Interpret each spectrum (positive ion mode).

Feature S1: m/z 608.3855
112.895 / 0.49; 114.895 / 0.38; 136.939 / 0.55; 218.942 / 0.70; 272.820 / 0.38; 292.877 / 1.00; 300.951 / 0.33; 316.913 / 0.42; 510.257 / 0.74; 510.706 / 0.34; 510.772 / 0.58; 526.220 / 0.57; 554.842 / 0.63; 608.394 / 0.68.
Tentative composition C26H58NO14+. A better scan would help confirm this. Elutes at 23 s.

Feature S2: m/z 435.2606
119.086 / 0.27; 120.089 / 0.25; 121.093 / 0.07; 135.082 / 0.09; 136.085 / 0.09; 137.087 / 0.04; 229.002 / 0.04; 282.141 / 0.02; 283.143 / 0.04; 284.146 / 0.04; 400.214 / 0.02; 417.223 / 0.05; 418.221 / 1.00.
Low-mass fragments fit 135.082 C9H11O+, 119.086 C9H11+. Elutes at 38 s.

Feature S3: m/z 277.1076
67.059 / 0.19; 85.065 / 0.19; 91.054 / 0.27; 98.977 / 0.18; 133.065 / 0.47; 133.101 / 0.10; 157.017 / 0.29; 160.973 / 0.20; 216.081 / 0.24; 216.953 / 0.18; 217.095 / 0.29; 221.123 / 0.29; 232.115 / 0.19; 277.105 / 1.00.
Low-mass fragments fit 133.101 C10H13+, 91.054 C7H7+, 85.065 C5H9O+. Elutes at 47 s.

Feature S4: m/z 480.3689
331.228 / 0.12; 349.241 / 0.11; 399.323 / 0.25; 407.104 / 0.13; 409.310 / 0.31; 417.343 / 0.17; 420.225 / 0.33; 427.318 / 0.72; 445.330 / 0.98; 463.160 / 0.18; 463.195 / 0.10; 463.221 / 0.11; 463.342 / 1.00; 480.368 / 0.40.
Tentative composition C28H50NO5+. A better scan would help confirm this. Estimated probability 0.74. Elutes at 48 s.
Fragment ions: 480.368: C28H50NO5+ (precursor); 463.342: C28H47O5+ (NH3 lost); 445.330: C28H45O4+ (H2O + NH3 lost); 427.318: C28H43O3+ (2 H2O + NH3 lost); 409.310: C28H41O2+ (H9NO3 lost)

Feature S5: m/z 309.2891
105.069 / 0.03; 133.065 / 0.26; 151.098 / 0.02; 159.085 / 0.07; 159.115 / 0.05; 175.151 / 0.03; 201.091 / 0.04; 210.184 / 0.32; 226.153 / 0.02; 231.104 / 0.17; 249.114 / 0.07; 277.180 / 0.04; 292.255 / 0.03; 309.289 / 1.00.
Low-mass fragments fit 105.069 C8H9+. Elutes at 68 s.

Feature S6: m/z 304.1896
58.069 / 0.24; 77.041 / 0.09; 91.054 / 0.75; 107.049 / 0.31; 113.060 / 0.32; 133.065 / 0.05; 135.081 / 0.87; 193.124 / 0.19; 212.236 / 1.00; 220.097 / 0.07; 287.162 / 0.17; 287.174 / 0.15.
Tentative composition C18H26NO3+. Estimated probability 0.59. Elutes at 73 s.
Fragment ions: 220.097: C12H14NO3+ (C6H12 lost); 135.081: C9H11O+; 133.065: C9H9O+; 113.060: C6H9O2+; 107.049: C7H7O+; 91.054: C7H7+

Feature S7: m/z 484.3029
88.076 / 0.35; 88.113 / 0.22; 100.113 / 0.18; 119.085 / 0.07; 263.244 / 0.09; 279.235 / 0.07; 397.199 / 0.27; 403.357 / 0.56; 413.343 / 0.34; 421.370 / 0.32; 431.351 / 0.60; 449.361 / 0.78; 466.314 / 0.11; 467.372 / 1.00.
Low-mass fragments fit 119.085 C9H11+, 100.113 C6H14N+, 88.113 C5H14N+, 88.076 C4H10NO+. Elutes at 73 s.

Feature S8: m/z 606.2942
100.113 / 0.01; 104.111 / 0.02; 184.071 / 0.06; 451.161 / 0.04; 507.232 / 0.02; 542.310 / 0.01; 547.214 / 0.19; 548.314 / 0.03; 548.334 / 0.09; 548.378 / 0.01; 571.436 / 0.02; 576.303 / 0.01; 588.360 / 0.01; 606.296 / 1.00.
Tentative composition C30H50KNO7P+. This ion alone may not settle the call. Elutes at 77 s.

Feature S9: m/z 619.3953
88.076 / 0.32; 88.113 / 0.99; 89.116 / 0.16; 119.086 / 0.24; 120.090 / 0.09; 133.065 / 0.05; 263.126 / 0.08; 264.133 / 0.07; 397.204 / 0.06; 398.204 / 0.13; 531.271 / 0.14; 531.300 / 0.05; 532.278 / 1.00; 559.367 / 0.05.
Low-mass fragments fit 119.086 C9H11+, 88.076 C4H10NO+. Elutes at 120 s.

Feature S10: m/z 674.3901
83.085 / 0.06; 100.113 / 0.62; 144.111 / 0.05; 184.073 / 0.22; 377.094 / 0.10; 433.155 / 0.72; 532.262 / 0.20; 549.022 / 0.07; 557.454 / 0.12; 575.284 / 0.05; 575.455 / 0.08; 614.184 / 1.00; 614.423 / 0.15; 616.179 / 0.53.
Low-mass fragments fit 100.113 C6H14N+, 83.085 C6H11+. Elutes at 172 s.

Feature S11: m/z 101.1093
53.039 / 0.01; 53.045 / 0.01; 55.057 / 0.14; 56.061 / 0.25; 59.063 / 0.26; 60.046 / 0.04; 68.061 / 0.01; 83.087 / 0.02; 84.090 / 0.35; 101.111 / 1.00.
Neutral losses: C3H6 to 59.063. Elutes at 200 s.

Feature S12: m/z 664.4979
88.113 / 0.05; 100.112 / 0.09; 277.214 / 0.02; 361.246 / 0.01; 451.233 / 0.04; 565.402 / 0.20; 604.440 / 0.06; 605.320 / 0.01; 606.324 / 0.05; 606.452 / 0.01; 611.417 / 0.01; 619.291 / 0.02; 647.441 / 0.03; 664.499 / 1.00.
Low-mass fragments fit 100.112 C6H14N+, 88.113 C5H14N+. Elutes at 259 s.

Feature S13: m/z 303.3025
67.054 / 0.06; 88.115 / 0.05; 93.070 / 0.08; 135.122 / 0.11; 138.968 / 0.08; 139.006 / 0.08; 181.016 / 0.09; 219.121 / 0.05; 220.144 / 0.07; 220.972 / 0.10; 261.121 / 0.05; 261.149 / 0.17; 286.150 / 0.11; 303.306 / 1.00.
Low-mass fragments fit 93.070 C7H9+, 67.054 C5H7+. Elutes at 267 s.

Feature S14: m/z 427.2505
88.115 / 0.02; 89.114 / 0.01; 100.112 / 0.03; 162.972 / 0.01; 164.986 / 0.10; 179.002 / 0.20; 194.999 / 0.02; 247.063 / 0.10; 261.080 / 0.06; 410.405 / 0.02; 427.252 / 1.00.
Tentative formulas, best first: C26H36ClN2O+ (score 0.15, explains 79%). Low-mass fragments fit 100.112 C6H14N+. Elutes at 271 s.

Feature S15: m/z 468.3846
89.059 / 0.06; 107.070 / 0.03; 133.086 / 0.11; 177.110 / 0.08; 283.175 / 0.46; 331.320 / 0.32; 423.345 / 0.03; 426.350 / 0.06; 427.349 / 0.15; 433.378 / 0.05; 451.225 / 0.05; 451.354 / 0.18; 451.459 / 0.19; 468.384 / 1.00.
Low-mass fragments fit 107.070 C4H11O3+, 89.059 C4H9O2+. Elutes at 296 s.

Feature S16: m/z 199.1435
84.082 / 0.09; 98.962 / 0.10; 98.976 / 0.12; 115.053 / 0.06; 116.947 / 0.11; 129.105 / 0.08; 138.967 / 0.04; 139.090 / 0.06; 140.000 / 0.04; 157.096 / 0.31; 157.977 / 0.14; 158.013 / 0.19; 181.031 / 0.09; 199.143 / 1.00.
Neutral losses: C3H6 to 157.096. Low-mass fragments fit 84.082 C5H10N+. Elutes at 301 s.

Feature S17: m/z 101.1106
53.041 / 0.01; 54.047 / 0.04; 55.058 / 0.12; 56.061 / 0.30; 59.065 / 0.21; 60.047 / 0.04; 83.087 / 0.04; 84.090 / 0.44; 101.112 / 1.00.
Neutral losses: C3H6 to 59.065. Elutes at 304 s.

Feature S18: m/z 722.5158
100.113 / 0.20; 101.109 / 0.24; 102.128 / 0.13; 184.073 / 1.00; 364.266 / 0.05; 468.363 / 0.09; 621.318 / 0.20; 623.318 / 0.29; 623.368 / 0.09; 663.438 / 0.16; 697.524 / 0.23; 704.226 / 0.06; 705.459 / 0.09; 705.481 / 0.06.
Tentative formulas, best first: C41H73NO7P+ (score 0.12, explains 42%). Neutral losses: C3H9N to 663.438. Low-mass fragments fit 102.128 C6H16N+. Elutes at 307 s.

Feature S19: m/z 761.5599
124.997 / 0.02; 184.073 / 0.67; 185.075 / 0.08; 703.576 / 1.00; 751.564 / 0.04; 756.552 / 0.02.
Tentative composition C44H78N2O6P+. Elutes at 361 s.

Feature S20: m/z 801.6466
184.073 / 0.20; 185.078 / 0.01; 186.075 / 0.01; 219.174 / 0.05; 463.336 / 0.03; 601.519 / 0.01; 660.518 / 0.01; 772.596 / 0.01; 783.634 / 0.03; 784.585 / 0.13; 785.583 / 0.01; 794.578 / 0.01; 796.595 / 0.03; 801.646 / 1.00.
A weak lead: SM 40:2;O3, C45H89N2O7P, [M+H]+. Estimated probability 0.53. Elutes at 387 s.
Fragment ions: 801.646: C45H90N2O7P+ (precursor); 783.634: C45H88N2O6P+ (H2O lost); 219.174: C15H23O+; 184.073: C5H15NO4P+

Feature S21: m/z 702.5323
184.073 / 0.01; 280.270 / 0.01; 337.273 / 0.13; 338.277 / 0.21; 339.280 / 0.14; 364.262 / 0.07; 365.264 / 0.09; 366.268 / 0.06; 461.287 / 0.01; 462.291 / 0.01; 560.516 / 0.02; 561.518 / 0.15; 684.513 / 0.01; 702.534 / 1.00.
Tentative composition C39H75NO7P+. What was isolated is the M+2 isotope of that ion. Estimated probability 0.56. Elutes at 402 s.

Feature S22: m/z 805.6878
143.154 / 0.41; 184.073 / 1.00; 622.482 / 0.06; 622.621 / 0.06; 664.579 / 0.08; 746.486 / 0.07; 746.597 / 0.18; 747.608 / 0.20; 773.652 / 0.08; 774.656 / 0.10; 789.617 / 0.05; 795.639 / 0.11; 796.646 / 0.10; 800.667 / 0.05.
A weak lead: PC O-38:0, C46H94NO7P, [M+H]+. What was isolated is the M+1 isotope of that ion. Estimated probability 0.68. Elutes at 450 s.

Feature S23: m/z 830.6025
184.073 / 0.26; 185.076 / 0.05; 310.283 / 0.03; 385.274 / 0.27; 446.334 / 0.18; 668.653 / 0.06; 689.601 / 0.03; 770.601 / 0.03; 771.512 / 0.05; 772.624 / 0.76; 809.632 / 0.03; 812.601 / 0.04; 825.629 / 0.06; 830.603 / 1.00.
Composition C49H85NO7P+; not identified further. Elutes at 463 s.

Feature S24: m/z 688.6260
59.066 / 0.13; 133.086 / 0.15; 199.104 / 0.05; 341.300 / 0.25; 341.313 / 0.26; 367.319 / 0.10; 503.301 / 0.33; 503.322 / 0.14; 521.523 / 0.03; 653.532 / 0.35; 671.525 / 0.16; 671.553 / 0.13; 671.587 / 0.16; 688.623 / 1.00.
Composition C42H83NNaO4+; not identified further. This ion alone may not settle the call. Elutes at 492 s.

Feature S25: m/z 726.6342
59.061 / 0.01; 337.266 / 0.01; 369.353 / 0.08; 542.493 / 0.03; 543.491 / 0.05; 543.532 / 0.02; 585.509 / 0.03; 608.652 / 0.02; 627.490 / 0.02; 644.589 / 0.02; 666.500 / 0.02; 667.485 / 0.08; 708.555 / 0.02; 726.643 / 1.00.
Low-mass fragments fit 59.061 C2H7N2+. Elutes at 509 s.

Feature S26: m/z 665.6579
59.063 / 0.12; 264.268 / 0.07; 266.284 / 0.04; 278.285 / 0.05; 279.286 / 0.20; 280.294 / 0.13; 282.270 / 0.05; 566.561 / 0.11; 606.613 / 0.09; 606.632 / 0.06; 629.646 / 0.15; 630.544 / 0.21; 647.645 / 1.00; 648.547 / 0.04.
Tentative composition C42H85N2O3+. Estimated probability 0.56. Elutes at 512 s.
Fragment ions: 647.645: C42H83N2O2+ (H2O lost); 278.285: C19H36N+; 266.284: C18H36N+; 264.268: C18H34N+

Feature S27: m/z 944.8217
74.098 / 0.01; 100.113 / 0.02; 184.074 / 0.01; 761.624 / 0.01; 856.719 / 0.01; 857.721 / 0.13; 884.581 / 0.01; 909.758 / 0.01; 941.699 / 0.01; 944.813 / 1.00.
Low-mass fragments fit 100.113 C6H14N+, 74.098 C4H12N+. Elutes at 538 s.

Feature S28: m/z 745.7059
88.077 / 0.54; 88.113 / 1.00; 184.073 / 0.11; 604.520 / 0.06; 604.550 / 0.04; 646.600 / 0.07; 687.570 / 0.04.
Tentative formulas, best first: C44H93N2O6+ (score 0.13, explains 85%). Low-mass fragments fit 88.113 C5H14N+, 88.077 C4H10NO+. Elutes at 553 s.

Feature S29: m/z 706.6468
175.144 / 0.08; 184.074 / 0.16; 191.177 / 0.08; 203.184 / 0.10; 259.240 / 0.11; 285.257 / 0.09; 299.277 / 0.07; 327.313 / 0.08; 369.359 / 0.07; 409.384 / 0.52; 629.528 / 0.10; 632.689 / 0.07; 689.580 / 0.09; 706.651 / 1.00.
No confident match or formula. Elutes at 590 s.

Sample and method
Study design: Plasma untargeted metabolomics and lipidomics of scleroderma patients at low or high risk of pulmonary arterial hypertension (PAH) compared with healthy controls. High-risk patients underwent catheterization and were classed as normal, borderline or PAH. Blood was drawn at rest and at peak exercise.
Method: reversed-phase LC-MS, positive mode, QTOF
Run type: pooled QC
Title: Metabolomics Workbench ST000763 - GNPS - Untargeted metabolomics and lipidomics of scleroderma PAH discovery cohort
